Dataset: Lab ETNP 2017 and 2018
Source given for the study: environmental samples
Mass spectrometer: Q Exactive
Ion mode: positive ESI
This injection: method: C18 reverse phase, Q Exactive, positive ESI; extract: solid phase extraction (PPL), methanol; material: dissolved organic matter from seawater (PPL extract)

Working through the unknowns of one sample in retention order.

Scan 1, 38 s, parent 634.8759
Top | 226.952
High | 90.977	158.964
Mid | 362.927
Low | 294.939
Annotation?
Likely inorganic or metal-containing ion. Confidence 0.80.

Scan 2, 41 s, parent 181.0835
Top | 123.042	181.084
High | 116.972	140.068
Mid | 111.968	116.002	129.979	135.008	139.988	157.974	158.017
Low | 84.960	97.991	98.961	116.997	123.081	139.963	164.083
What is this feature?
Ion formula probably C8H14NaO3+.

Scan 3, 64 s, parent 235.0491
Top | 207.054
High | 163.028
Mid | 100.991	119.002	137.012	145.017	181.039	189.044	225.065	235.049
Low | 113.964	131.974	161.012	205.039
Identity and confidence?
Likely metal adduct ion. Confidence 0.90.

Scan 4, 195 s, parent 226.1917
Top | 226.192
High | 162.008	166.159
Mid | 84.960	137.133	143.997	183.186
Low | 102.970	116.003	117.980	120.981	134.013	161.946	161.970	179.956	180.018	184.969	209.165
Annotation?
Ion formula probably C12H24N3O+. This ion alone may not settle the call.

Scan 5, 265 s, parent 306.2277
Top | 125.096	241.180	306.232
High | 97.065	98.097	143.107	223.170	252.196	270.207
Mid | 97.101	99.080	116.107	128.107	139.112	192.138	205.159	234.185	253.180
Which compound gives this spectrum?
Precursor loses 2 H2O to 270.207, 3 H2O to 252.196. Ranked ion formulas (unconfirmed): C15H32NO5+ (score 0.88, explains 100%). Under C15H32NO5+: fragments: 270.207 C15H28NO3+, 253.180 C15H25O3+, 252.196 C15H26NO2+, 241.180 C14H25O3+, 234.185 C15H24NO+, 223.170 C14H23O2+, 205.159 C14H21O+, 192.138 C12H18NO+, 143.107 C8H15O2+, 139.112 C9H15O+, 125.096 C8H13O+, 99.080 C6H11O+, 97.101 C7H13+, 97.065 C6H9O+.

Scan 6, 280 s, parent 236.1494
Top | 113.060 [C6H9O2+]
Mid | 162.091	163.095	219.157
Best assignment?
Ion formula probably C10H22NO5+. Confidence 0.87.
Possible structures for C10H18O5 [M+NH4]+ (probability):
2-[2-(2-hydroxyethoxy)ethoxy]ethyl 2-methylprop-2-enoate, C=C(C)C(=O)OCCOCCOCCO: 0.15
not listed: 0.85

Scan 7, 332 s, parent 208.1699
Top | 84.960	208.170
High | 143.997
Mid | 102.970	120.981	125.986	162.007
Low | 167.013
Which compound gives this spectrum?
Ion formula probably C13H22NO+. This ion alone may not settle the call. Much of the strong signal is not assigned to this ion.

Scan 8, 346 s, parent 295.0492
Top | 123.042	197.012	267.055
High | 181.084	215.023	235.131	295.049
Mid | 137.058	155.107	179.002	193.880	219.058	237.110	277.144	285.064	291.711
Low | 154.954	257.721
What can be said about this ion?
Likely metal adduct ion. A better scan would help confirm this. Confidence 0.82.
